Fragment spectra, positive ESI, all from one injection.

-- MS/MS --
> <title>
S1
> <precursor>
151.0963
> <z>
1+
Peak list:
45.0335; 999 [C2H5O+],
46.2750; 235
Annotation: Ion C6H15O4+, likely [M+H]+ of C6H14O4; structure open. A better scan would help confirm this. Retention 15.7 min. Collision energy 50.
Ranked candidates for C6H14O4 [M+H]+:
0.39 Triethylene glycol, OCCOCCOCCO
0.03 1-[1-(1-hydroxyethoxy)ethoxy]ethanol, CC(O)OC(C)OC(C)O
0.58 none of these

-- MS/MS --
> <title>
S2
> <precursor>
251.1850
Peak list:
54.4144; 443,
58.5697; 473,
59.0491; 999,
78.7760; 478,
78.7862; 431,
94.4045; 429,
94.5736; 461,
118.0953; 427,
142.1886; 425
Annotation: Ion formula probably C12H27O5+. Some main peaks are unassigned, so the spectrum may be mixed. Retention 15.7 min. Collision energy 50.

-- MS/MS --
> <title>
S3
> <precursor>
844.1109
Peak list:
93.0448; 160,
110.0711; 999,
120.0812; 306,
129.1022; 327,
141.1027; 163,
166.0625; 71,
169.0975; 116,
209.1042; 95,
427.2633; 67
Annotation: Not annotated. The spectrum may be mixed. Retention 15.7 min. Collision energy 50.

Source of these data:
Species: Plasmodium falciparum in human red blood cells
Mass spectrometer: Thermo Orbitrap Exploris 240
Material: red blood cells
Dose: 41 µM
Time: 8 h
Health: infected
Strain: PfD7-GFP
Sample: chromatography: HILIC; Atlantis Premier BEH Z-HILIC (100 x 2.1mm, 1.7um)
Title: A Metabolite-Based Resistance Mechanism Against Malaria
